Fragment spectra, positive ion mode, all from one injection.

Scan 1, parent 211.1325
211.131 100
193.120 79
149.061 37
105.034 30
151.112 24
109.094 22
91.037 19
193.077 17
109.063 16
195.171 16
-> Best ion formula, uncertain: C12H19O3+. Retention 441 s.

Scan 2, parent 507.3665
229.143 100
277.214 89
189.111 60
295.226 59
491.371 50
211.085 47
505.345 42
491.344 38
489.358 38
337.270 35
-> Neutral losses: H2O to 489.358. Retention 422 s.

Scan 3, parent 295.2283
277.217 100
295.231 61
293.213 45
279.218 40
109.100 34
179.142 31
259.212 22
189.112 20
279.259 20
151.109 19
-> Neutral losses: H2O to 277.217. Retention 457 s.

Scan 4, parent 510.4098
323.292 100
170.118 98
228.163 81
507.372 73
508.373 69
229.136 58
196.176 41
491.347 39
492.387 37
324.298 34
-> Not annotated. Retention 494 s.

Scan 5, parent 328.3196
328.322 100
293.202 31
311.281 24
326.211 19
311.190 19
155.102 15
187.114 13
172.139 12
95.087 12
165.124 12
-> Best ion formula, uncertain: C20H42NO2+. Some main peaks are unassigned, so the spectrum may be mixed. Retention 446 s.

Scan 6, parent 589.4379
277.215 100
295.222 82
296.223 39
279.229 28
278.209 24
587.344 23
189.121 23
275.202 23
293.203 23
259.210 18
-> Possibly a dimer of the ion at 295.222. Retention 423 s.

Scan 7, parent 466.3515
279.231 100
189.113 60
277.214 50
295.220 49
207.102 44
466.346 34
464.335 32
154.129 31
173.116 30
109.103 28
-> Unknown. Retention 428 s.

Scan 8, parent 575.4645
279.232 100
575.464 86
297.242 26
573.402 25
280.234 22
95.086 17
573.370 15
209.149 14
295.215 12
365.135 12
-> Best ion formula, uncertain: C36H63O5+. This ion alone may not settle the call. Retention 386 s.
Fragment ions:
95.086: C7H11+
279.232: C18H31O2+
297.242: C18H33O3+
575.464: C36H63O5+ precursor

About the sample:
Source: Homo sapiens
Acquired on: maXis
Extract: 80% methanol
Method: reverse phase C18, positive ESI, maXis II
Treatment: decomposition of donor body outdoors
Clinical group: deceased
Material: skin swab
Project: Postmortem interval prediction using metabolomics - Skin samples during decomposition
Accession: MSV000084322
